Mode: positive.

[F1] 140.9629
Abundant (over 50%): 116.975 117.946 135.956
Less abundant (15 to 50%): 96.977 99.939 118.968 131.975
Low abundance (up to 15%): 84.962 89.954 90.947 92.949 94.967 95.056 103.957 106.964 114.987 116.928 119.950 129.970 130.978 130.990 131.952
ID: Likely inorganic or metal-containing ion. This scan alone may not settle the call. Elutes at 368 s.

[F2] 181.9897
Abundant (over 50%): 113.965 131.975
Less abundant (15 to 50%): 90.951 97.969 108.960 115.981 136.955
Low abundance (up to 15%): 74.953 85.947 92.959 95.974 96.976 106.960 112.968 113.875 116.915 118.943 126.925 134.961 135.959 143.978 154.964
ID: Likely inorganic or metal-containing ion. Elutes at 419 s.

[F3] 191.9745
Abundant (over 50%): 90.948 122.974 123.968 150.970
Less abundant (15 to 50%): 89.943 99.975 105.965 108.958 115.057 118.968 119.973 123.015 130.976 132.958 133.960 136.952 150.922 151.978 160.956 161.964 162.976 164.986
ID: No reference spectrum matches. Formula: undetermined. Precursor loses CH2O to 161.964. Elutes at 410 s.

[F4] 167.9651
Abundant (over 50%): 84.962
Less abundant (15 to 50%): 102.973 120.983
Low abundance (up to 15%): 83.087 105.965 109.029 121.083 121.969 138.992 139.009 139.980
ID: Likely inorganic or metal-containing ion. Elutes at 41 s.

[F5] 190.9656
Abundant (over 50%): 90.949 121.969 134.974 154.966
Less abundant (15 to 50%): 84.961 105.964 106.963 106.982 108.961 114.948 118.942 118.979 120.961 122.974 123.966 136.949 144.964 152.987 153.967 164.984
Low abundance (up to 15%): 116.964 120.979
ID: Likely inorganic or metal-containing ion. This scan alone may not settle the call. Elutes at 108 s.

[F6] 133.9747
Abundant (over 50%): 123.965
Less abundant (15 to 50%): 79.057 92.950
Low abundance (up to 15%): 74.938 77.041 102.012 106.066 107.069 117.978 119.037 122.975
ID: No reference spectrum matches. Formula: undetermined. Elutes at 360 s.

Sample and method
Mass spectrometer: maXis
Study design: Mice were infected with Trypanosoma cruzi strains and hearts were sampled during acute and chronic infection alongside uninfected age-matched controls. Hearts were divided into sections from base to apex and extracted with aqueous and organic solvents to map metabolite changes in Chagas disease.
Sample metadata: run type: blank
Dataset: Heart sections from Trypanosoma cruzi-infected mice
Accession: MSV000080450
